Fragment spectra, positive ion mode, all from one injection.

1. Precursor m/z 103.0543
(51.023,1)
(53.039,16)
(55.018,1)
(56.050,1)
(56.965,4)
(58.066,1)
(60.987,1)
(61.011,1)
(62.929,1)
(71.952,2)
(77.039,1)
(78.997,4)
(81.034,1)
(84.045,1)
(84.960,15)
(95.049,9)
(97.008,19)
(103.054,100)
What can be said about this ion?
The ion is C8H7+. A better scan would help confirm this. Retention 30 s.

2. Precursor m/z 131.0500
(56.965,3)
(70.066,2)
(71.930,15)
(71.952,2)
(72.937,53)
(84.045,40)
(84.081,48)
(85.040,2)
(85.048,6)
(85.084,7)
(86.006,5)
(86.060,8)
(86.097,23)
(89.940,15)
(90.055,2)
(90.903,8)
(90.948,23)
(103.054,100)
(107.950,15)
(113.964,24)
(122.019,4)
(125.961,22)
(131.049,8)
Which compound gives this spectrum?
Neutral losses: CO to 103.054. By mass alone: 103.054 C8H7+, 84.081 C5H10N+. Possible markers: 84.081 (lysine or pipecolate immonium). No formula scored well. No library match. Retention 31 s.

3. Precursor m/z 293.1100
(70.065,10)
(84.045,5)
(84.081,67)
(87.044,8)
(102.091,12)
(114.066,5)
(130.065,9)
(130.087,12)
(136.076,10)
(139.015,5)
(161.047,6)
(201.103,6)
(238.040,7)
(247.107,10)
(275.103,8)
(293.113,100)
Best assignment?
Likely formula C14H16N2O5 ([M+H]+, ion C14H17N2O5+). Retention 31 s.
Peaks:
  70.065 C4H8N+
  84.045 C4H6NO+
  84.081 C5H10N+
  87.044 C4H7O2+
  102.091 C5H12NO+
  130.065 C9H8N+
  130.087 C6H12NO2+
  136.076 C8H10NO+
  139.015 C5H3N2O3+
  201.103 C12H13N2O+ (C2H4O4 lost)
  247.107 C13H15N2O3+ (CH2O2 lost)
  275.103 C14H15N2O4+ (H2O lost)
  293.113 C14H17N2O5+ (precursor)

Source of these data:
Species: Mus musculus
Instrument: Q Exactive
Preparation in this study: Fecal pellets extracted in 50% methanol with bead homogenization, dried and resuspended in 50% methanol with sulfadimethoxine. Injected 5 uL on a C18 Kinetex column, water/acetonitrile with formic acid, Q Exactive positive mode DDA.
Social defeat: SHC
Time: day -1
Material: feces
Strain: C57BL/6N
Setting: normal light:dark cycle
Method: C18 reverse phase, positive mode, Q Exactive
Treatment: vehicle (borate-buffered saline)
Latitude and longitude as deposited: 40.10 N, 107.25 W
Dataset: ONR Primary - Stool
Keywords: GNPS, stool, sleep, metabolomics
Accession: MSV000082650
